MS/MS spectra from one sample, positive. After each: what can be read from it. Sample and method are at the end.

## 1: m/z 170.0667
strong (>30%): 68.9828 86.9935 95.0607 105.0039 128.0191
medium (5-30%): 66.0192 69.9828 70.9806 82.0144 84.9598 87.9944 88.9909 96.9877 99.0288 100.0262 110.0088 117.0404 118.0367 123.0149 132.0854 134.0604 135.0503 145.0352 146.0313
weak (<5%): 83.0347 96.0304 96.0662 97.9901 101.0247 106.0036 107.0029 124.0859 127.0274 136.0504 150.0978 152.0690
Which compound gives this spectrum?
Neutral losses: C3H6 to 128.0191. No confident formula. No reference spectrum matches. RT = 13 s

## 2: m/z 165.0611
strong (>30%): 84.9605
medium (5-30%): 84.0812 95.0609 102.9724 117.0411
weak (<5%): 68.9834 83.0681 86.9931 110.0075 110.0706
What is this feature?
No confident formula. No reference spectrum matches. RT = 13 s

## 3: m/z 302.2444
strong (>30%): 243.1708 [C12H23N2O3+]
medium (5-30%): 84.0816 [C5H10N+] 184.0977 197.1657 [C11H21N2O+] 199.1446 [C10H19N2O2+] 215.1764 [C11H23N2O2+] 244.1747
weak (<5%): 112.1125 138.0926 140.1076 156.1017 [C8H14NO2+] 185.0946
Identity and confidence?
Best ion formula, uncertain: C15H32N3O3+. Confidence 0.64. RT = 14 s

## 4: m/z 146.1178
strong (>30%): 84.0448 [C4H6NO+] 87.0445 [C4H7O2+] 146.1177 [C7H16NO2+ precursor]
medium (5-30%): 84.0814 [C5H10N+] 86.0969 [C5H12N+] 88.0479 144.1017
weak (<5%): 60.0821 69.0690 102.0587 113.0298
What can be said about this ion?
Tentatively Acetylcholine, CC(=O)OCC[N+](C)(C)C (C7H16NO2, [M]+). Confidence 0.56. RT = 15 s.
Candidates for C7H16NO2 [M]+, with the chance of each: Acetylcholine, CC(=O)OCC[N+](C)(C)C (56%) | Deoxycarnitine, C[N+](C)(C)CCCC(=O)O (9%) | other (35%)

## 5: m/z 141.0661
strong (>30%): 81.0452 [C4H5N2+ (*Cc1c[nH]cn1)] 95.0606 [C5H7N2+]
medium (5-30%): 68.0503 [C4H6N+] 82.0499 93.0454 [C5H5N2+] 123.0565 [C6H7N2O+]
weak (<5%): 96.0648 104.0580 113.0331 121.0394 122.0692
Identity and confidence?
Likely imidazole propionate, O=C(O)CCc1c[nH]cn1 (C6H8N2O2, [M+H]+). Confidence 0.70. RT = 16 s.
Candidates for C6H8N2O2 [M+H]+, with the chance of each: imidazole propionate, O=C(O)CCc1c[nH]cn1 (70%) | other (30%)

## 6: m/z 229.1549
strong (>30%): 142.0864 [C7H12NO2+] 229.1549 [C11H21N2O3+ precursor]
medium (5-30%): 70.0643 [C4H8N+] 84.0815 [C5H10N+] 84.9617 86.0976 [C5H12N+] 88.0762 [C4H10NO+] 96.0819 [C6H10N+] 112.0493 114.0559 [C5H8NO2+] 114.0934 116.0721 124.0756 [C7H10NO+]
weak (<5%): 70.0265 98.0611 [C5H8NO+] 100.0789 125.0700 126.0903 127.0883 132.1002 141.1035 143.0899 165.1006 169.9900 170.0817 172.0949 176.9806 193.0188
Annotation?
Tentatively Tmap, CC(C(=O)N1CCCC1C(=O)[O-])[N+](C)(C)C (C11H21N2O3, [M]+). A better scan would help confirm this. Confidence 0.63. RT = 26 s.
Candidates for C11H20N2O3 [M]+, with the chance of each: Tmap, CC(C(=O)N1CCCC1C(=O)[O-])[N+](C)(C)C (63%) | other (37%)

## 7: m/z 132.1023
strong (>30%): 86.0971 [C5H12N+]
medium (5-30%): 69.0696 [C5H9+] 87.1006
weak (<5%): 73.0662
Best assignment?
Likely Isoleucine, CCC(C)C(N)C(=O)O or a close isomer (C6H13NO2, [M+H]+). Class: Carboxylic acids and derivatives. Confidence 0.83. RT = 28 s.
Candidates for C6H13NO2 [M+H]+, with the chance of each: Isoleucine, CCC(C)C(N)C(=O)O (83%) | other (17%)

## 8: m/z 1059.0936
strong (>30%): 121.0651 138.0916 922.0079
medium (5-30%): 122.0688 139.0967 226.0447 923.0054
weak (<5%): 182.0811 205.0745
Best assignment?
Fragments with one fitting formula: 138.0916 C8H12NO+, 121.0651 C8H9O+. No confident formula. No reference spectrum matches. RT = 33 s

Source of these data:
Organism or sample type: Acinonyx jubatus
MS platform: maXis
Preparation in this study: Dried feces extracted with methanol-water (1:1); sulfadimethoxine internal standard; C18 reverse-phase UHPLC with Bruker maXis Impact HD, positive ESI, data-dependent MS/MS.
Time: DAY 18
Method: C18 positive ESI maXis
Health: healthy
Material: feces
Data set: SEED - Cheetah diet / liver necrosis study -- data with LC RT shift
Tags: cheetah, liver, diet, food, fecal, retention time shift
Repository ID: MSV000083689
